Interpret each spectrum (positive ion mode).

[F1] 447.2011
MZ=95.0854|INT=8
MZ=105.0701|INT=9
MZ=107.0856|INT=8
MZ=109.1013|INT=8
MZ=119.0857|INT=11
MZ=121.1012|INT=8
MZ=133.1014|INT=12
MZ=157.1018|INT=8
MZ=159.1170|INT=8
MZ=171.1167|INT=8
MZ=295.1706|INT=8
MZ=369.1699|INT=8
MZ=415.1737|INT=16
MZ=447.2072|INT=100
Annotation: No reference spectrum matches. No formula scored well. Small ions: 171.1167 C13H15+, 159.1170 C12H15+, 133.1014 C10H13+, 121.1012 C9H13+, 119.0857 C9H11+, 109.1013 C8H13+, 107.0856 C8H11+, 105.0701 C8H9+, 95.0854 C7H11+. RT 513 s.

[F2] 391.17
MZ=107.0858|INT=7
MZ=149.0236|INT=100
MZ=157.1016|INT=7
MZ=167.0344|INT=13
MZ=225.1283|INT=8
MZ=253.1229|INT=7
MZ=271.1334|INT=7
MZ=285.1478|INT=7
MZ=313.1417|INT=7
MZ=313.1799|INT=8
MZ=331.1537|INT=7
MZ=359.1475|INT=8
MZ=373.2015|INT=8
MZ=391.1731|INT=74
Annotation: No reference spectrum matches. No formula scored well. Small ions: 107.0858 C8H11+. RT 526 s.

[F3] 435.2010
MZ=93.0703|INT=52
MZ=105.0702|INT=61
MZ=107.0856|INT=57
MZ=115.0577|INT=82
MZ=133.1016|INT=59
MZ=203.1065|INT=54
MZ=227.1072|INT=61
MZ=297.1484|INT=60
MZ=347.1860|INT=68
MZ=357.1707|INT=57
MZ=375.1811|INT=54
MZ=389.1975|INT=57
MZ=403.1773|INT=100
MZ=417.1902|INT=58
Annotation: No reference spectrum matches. No formula scored well. Small ions: 133.1016 C10H13+, 107.0856 C8H11+, 105.0702 C8H9+, 93.0703 C7H9+. RT 509 s.

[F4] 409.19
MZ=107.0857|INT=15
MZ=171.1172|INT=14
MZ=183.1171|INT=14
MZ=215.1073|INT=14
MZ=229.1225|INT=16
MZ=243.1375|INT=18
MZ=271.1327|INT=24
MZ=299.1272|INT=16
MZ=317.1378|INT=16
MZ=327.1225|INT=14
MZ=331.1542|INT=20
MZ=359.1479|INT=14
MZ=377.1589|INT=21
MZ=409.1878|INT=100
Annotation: Likely calcium adduct ion: CaC17H36NO5Cl+. RT 511 s.

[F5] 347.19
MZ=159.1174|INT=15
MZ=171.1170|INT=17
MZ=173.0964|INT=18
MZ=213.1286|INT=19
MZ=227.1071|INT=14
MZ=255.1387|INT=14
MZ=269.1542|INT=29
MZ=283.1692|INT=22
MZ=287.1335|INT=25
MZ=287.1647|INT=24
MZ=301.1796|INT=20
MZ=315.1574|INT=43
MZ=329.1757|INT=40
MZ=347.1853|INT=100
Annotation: Likely calcium adduct ion: CaC16H34NO2Cl+. RT 523 s.

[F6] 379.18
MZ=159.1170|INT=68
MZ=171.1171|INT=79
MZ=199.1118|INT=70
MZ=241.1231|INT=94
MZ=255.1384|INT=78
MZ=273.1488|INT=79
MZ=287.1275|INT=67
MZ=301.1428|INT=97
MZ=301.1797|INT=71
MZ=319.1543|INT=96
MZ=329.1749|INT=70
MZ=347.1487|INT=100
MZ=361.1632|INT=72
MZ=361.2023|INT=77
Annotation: Likely calcium adduct ion: CaC16H34NO4Cl+. RT 501 s.

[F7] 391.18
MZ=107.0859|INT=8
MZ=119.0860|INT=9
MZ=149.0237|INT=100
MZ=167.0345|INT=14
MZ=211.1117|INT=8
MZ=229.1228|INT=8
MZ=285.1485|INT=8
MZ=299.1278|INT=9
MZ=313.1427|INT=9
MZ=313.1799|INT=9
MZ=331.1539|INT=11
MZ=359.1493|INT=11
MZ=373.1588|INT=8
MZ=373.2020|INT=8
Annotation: Likely calcium adduct ion: CaC17H34NO4Cl+. RT 503 s.

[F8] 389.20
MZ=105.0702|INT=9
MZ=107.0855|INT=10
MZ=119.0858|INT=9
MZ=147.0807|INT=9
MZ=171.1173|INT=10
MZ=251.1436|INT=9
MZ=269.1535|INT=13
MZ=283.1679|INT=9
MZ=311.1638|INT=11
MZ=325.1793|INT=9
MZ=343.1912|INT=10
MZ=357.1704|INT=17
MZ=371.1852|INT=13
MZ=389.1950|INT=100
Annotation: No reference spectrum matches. No formula scored well. Small ions: 171.1173 C13H15+, 119.0858 C9H11+, 107.0855 C8H11+, 105.0702 C8H9+. RT 526 s.

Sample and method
Source given for the study: environmental samples
Mass spectrometer: Q Exactive
Method: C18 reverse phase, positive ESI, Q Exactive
Material: seawater dissolved organic matter
Latitude and longitude as deposited: 34.85 N, 121.47 W
Extract: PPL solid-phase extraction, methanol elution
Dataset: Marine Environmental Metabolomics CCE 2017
